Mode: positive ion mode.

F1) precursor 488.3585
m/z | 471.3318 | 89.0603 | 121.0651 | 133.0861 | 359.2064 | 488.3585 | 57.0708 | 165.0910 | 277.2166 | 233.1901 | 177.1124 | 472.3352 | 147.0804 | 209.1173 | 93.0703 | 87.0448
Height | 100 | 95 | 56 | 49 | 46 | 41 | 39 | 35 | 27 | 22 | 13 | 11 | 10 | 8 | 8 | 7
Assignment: Composition C26H50NO7+; not identified further. Class: Benzene and substituted derivatives. (p = 1.00). It comes off at 3.0 min.
Peaks:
- 57.0708 C4H9+
- 87.0448 C4H7O2+
- 93.0703 C7H9+
- 121.0651 C8H9O+
- 147.0804 C10H11O+
- 165.0910 C10H13O2+
- 209.1173 C12H17O3+
- 233.1901 C16H25O+
- 488.3585 precursor

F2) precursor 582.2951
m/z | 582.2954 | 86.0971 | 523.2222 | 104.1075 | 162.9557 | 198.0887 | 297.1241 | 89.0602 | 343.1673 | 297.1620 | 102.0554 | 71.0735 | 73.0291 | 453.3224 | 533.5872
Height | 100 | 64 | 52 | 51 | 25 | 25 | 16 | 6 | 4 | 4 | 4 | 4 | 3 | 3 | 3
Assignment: Tentative composition C28H50KNO7P+. This scan alone may not settle the call. (p = 0.72). It comes off at 3.0 min.
Peaks:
- 73.0291 C3H5O2+
- 86.0971 C5H12N+
- 102.0554 C4H8NO2+
- 104.1075 C5H14NO+
- 162.9557 C2H5KO4P+
- 198.0887 C10H14O4+•
- 582.2954 precursor

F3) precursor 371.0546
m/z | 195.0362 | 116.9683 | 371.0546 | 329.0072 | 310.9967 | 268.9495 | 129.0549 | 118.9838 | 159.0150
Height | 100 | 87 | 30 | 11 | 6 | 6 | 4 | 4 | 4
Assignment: Reads as metal adduct ion. (p = 0.78). It comes off at 3.0 min.

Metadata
Source: Homo sapiens
MS platform: Q-Exactive MS
Study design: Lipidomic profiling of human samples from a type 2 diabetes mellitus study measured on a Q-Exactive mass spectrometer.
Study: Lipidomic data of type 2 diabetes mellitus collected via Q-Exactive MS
